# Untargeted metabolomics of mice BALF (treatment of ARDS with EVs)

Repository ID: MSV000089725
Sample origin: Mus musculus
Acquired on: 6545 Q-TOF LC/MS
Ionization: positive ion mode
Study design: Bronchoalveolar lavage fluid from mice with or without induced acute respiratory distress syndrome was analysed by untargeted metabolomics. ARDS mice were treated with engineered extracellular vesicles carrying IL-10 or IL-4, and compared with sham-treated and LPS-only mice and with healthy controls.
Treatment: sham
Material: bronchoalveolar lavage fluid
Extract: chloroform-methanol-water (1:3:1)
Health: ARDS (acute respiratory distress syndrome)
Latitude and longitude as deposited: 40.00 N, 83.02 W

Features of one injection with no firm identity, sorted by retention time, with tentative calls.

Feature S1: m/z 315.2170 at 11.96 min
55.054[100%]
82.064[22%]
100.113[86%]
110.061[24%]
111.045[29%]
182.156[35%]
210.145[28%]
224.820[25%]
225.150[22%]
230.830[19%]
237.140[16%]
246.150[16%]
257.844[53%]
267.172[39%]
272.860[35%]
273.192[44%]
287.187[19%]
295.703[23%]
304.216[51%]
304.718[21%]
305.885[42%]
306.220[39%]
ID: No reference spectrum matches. No formula scored well.

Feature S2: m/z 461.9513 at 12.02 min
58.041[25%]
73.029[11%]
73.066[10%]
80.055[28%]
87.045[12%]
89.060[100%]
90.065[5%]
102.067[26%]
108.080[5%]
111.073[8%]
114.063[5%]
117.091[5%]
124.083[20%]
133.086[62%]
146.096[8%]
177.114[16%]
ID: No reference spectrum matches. No formula scored well.

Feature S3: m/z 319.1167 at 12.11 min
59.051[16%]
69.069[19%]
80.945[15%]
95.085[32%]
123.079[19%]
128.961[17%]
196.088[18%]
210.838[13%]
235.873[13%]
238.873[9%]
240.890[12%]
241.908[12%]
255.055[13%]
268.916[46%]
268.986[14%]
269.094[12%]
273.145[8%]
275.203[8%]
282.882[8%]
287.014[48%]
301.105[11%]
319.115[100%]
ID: Ion formula probably C15H20NaO6+.

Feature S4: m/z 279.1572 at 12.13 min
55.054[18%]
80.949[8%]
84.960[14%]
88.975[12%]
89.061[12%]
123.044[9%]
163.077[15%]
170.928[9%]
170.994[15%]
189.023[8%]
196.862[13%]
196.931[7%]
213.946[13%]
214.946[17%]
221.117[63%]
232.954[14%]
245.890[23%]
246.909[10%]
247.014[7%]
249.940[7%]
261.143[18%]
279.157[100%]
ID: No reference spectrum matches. No formula scored well.

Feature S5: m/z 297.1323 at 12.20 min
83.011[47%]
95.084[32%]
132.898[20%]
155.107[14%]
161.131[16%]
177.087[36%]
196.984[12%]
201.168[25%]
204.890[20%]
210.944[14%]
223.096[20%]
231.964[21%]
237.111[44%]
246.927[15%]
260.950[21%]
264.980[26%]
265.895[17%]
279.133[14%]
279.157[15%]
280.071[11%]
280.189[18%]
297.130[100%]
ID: Ion formula probably C13H22NaO6+.

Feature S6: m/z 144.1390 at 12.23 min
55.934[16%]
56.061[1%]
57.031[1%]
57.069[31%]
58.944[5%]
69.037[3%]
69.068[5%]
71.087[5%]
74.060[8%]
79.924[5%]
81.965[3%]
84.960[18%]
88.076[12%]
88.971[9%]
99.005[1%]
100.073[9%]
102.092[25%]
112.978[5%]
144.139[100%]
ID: Ion C8H18NO+, likely [M+H]+ of C8H17NO; structure open.

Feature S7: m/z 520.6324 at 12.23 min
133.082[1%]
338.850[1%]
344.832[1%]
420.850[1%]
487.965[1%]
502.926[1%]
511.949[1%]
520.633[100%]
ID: Reads as inorganic or metal-containing ion.

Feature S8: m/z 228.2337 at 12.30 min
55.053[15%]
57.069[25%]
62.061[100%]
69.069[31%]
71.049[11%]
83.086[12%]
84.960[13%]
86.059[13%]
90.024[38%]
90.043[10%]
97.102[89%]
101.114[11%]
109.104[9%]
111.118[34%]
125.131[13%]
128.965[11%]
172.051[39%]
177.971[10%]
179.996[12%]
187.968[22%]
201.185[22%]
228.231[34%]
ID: Ion C14H30NO+, likely [M+H]+ of C14H29NO; structure open.
Fragment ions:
m/z 228.231 precursor
m/z 111.118 C8H15+
m/z 97.102 C7H13+
m/z 86.059 C4H8NO+
m/z 83.086 C6H11+
m/z 71.049 C4H7O+
m/z 69.069 C5H9+
m/z 62.061 C2H8NO+
